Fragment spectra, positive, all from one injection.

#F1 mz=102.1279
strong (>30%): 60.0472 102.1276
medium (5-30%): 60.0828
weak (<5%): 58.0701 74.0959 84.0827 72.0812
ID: Tentative composition C6H16N+. Eluted at 118 s.

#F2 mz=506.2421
strong (>30%): 489.2159 [C23H39O7P2+ (NH3 lost)] 377.0909 [C15H23O7P2+ (C8H19N lost)] 433.1522 [C19H31O7P2+ (C4H11N lost)] 506.2392 [C23H42NO7P2+ (precursor)] 321.0287 [C11H15O7P2+ (C12H27N lost)]
medium (5-30%): 147.0210 [C5H8O3P+]
weak (<5%): 175.0159 241.0597 347.0778 487.6566 365.3017 386.0101 165.0293
ID: Likely formula C23H38O7P2 ([M+NH4]+, ion C23H42NO7P2+). (p = 0.81). Eluted at 134 s.
Possible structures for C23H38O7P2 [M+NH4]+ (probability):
- CC(C)(C)c1cc(C(C)(C)C)c(OP2OCC3(CO2)COP(=O)(O)OC3)c(C(C)(C)C)c1 (in silico) (0.18)
- not listed (0.82)

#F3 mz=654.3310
strong (>30%): 637.3046 [C33H51O8P2+ (NH3 lost)] 581.2420 [C29H43O8P2+ (C4H11N lost)]
medium (5-30%): 654.3313 [C33H54NO8P2+ (precursor)] 525.1801 [C25H35O8P2+ (C8H19N lost)]
weak (<5%): 393.0869 [C15H23O8P2+] 337.0244 469.1180 635.2789 638.3174
ID: [M+NH4]+ of C33H50O8P2; best candidate, uncertain: CC(C)(C)c1ccc(OP2(=O)OCC3(CO2)COP(=O)(Oc2ccc(C(C)(C)C)cc2C(C)(C)C)OC3)c(C(C)(C)C)c1. (p = 0.63). Eluted at 162 s.
Possible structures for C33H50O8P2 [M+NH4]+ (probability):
- CC(C)(C)c1ccc(OP2(=O)OCC3(CO2)COP(=O)(Oc2ccc(C(C)(C)C)cc2C(C)(C)C)OC3)c(C(C)(C)C)c1 (0.63)
- not listed (0.37)

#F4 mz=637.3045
strong (>30%): 637.3056 [C33H51O8P2+ (precursor)] 581.2434 [C29H43O8P2+ (C4H8 lost)]
medium (5-30%): 525.1816 [C25H35O8P2+ (C8H16 lost)]
weak (<5%): 393.0865 [C15H23O8P2+] 337.0239 469.1170 [C21H27O8P2+ (C12H24 lost)] 635.2642
ID: Tentative composition C33H51O8P2+. This ion alone may not settle the call. (p = 0.75). Eluted at 164 s.

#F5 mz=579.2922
strong (>30%): 301.1408 [C16H22NaO4+]
medium (5-30%): 579.2931 [C32H44NaO8+ (precursor)]
ID: The ion is C32H44NaO8+. This scan alone may not settle the call. (p = 0.94). Eluted at 180 s.

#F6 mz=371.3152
strong (>30%): 312.3014 371.3164 [C22H43O4+ (precursor)] 129.0553 [C6H9O3+] 59.0627
medium (5-30%): 259.1908 [C14H27O4+ (C8H16 lost)] 311.3011 147.0646 [C6H11O4+] 88.1113 111.0457 311.2821 241.1800 [C14H25O3+ (C8H18O lost)] 354.3539 179.0880 353.3264
weak (<5%): 57.0721 223.0973 311.0532 311.0856 101.0638 225.1903 197.1109 97.0996 157.0973 353.3052 155.1328 293.0202 270.1648 243.1799 210.1139 197.0975 293.0384 250.9767
ID: Likely formula C22H42O4 ([M+H]+, ion C22H43O4+). This scan alone may not settle the call. (p = 0.91). Eluted at 203 s.
Possible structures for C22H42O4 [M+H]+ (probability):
- Dioctyl adipate, CCCCCCCCOC(=O)CCCCC(=O)OCCCCCCCC (0.30)
- Di(2-ethylhexyl) adipate, CCCCC(CC)COC(=O)CCCCC(=O)OCC(CC)CCCC (0.19)
- not listed (0.51)

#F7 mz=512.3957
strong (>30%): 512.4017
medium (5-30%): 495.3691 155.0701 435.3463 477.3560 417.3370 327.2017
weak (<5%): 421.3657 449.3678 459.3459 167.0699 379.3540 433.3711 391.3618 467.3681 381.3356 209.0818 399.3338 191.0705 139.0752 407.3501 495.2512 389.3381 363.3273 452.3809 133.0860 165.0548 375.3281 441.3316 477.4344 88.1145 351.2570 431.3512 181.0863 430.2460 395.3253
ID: Precursor loses NH3 to 495.3691. Candidate ion formulas, none certain: C29H54NO6+ (score 0.82, explains 89%). Top candidate: [M+NH4]+ of C29H50O6. If C29H54NO6+: main product ions: 495.3691 C29H51O6+, 477.3560 C29H49O5+, 459.3459 C29H47O4+, 435.3463 C27H47O4+, 433.3711 C28H49O3+, 431.3512 C28H47O3+, 421.3657 C27H49O3+, 417.3370 C27H45O3+, 407.3501 C26H47O3+, 381.3356 C24H45O3+, 375.3281 C25H43O2+, 363.3273 C24H43O2+, 209.0818 C11H13O4+, 191.0705 C11H11O3+, 181.0863 C10H13O3+, 167.0699 C9H11O3+, 165.0548 C9H9O3+, 155.0701 C8H11O3+, 139.0752 C8H11O2+. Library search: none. Eluted at 249 s.

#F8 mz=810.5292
strong (>30%): 810.5216 [C44H77NO10P+ (precursor)] 337.2734 [C21H37O3+] 793.4995 [C44H74O10P+ (NH3 lost)] 359.2572 [C23H35O3+] 184.0725 [C5H15NO4P+] 311.2576 [C19H35O3+]
medium (5-30%): 335.2565 [C21H35O3+] 385.2742 361.2737 [C23H37O3+] 775.4915 [C44H72O9P+ (H2O + NH3 lost)] 621.4944 669.5518
weak (<5%): 751.4432 808.0056 625.5206 757.4988 792.5649 627.4688 792.4660 627.5166
ID: Tentative composition C44H77NO10P+. (p = 0.81). Eluted at 259 s.

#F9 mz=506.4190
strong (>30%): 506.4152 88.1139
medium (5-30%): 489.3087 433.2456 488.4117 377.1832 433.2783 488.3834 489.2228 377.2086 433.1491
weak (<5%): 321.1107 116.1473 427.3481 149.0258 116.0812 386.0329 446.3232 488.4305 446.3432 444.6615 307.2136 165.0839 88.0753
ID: Precursor loses H2O to 488.4117. Small ions: 116.0812 C4H10N3O+. No confident formula. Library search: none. Eluted at 267 s.

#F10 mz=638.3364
strong (>30%): 621.3091 [C33H51O7P2+ (NH3 lost)] 565.2477 [C29H43O7P2+ (C4H11N lost)] 509.1847 [C25H35O7P2+ (C8H19N lost)]
medium (5-30%): 638.3354 [C33H54NO7P2+ (precursor)] 453.1227 [C21H27O7P2+ (C12H27N lost)] 335.1777 279.1149 271.2061 [C19H27O+] 223.0518 [C11H12O3P+]
weak (<5%): 397.0607 215.1430 433.1538 619.3315 241.1942 243.1745 297.1258
ID: Tentative composition C33H54NO7P2+. (p = 0.59). Eluted at 288 s.
Possible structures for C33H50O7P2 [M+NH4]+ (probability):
- CC(C)(C)c1ccc(OP2OCC3(CO2)COP(=O)(Oc2ccc(C(C)(C)C)cc2C(C)(C)C)OC3)c(C(C)(C)C)c1 (0.39)
- not listed (0.61)

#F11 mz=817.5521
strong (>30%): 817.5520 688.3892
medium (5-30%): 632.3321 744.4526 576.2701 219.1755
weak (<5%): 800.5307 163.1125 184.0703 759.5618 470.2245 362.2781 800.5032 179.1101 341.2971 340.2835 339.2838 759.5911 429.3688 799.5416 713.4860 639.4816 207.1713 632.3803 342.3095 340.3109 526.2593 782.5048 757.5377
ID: Tentative composition C48H73N4O7+. This scan alone may not settle the call. Eluted at 306 s.

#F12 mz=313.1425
strong (>30%): 149.0231 [C8H5O3+ (C11H16O lost)] 91.0542 [C7H7+] 313.1458 [C19H21O4+ (precursor)]
medium (5-30%): 205.0872 [C12H13O3+ (C7H8O lost)] 296.1910
weak (<5%): 212.0904 212.1341 239.0727 212.1409 65.0409 296.2281 255.1334 230.1038 121.0280 142.1230 82.0668 281.2454 84.0800 214.1190 109.1024 170.0807 59.0663 137.0978 123.0768 60.0811 105.0303 102.0902 57.0729
ID: Likely Benzyl butyl phthalate, CCCCOC(=O)c1ccccc1C(=O)OCc1ccccc1 or a close isomer (C19H20O4, [M+H]+). Likely class: Benzene and substituted derivatives. (p = 0.80). Eluted at 313 s.
Possible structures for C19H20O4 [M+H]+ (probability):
- Benzyl butyl phthalate, CCCCOC(=O)c1ccccc1C(=O)OCc1ccccc1 (0.44)
- not listed (0.56)

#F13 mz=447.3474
strong (>30%): 447.3489 [C28H47O4+ (precursor)] 149.0235 [C8H5O3+]
medium (5-30%): 429.3725 165.0917 [C10H13O2+] 307.1924 [C18H27O4+ (C10H20 lost)] 85.1021 [C6H13+] 71.0875 141.1618 167.0345 [C8H7O4+] 364.2526 166.0936 430.3530 430.3709
weak (<5%): 401.3760 59.0624 364.3024 99.1152 57.0709 [C4H9+] 289.1712 430.3928 320.1891 179.1585 169.0879 84.0826 141.1540 429.3994 203.1144 146.1011 387.3534 81.0725
ID: Tentatively CC(CC(=O)OCC(C)(C)C)C1CCC2C3C(O)CC4CC(=O)CCC4(C)C3CCC12C or a related isomer (C28H46O4, [M+H]+). (p = 0.61). Eluted at 315 s.
Possible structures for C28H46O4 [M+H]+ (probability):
- CC(CC(=O)OCC(C)(C)C)C1CCC2C3C(O)CC4CC(=O)CCC4(C)C3CCC12C (0.17)
- CC(CCC(=O)OC(C)(C)C)C1CCC2C3C(O)CC4CC(=O)CCC4(C)C3CCC12C (0.17)
- Didecyl phthalate, CCCCCCCCCCOC(=O)c1ccccc1C(=O)OCCCCCCCCCC (0.05)
- bis(2-propylheptyl) benzene-1,2-dicarboxylate, CCCCCC(CCC)COC(=O)c1ccccc1C(=O)OCC(CCC)CCCCC (0.03)
- not listed (0.58)

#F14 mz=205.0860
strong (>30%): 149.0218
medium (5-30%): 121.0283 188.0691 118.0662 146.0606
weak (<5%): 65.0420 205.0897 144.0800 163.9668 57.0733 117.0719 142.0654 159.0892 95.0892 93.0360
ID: The ion is C12H13O3+. This scan alone may not settle the call. Much of the strong signal is not assigned to this ion. Eluted at 436 s.

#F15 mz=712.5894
strong (>30%): 577.5163 [C37H69O4+ (C8H9NO lost)] 439.3422 [C26H47O5+] 367.3218 [C23H43O3+] 551.5065
medium (5-30%): 695.5601 [C45H75O5+ (NH3 lost)] 677.5541 [C45H73O4+ (H2O + NH3 lost)] 385.2761 421.3345 395.3134 [C24H43O4+] 311.2353 [C22H31O+] 339.2879 [C21H39O3+] 565.5162 [C36H69O4+ (C9H9NO lost)]
weak (<5%): 293.2281 [C22H29+] 227.1786 [C17H23+] 597.4945 413.3201 313.2698 579.5410 369.3537 283.2449 365.3037 425.3354 644.5464 578.5073 269.2189 438.3288 239.2357 579.5198 710.3304 644.5205 578.5351 412.3199 265.2608 395.2877 549.4973 157.1029
ID: Tentative composition C45H78NO5+. This scan alone may not settle the call. (p = 0.80). Eluted at 485 s.

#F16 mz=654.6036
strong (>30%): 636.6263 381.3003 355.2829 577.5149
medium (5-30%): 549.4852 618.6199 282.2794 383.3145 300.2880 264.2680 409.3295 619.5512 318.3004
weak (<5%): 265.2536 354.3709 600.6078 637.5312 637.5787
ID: Tentative composition C40H80NO5+. Eluted at 505 s.

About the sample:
Organism or sample type: Mus musculus
Sample: genotype: knockout; material: liver; method: QTOF positive mode; medium: high fat diet for 10 weeks
Project: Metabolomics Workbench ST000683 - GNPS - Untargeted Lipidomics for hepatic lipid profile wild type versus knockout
Tags: Metabolomics Workbench, ST000683, MS analysis
Accession: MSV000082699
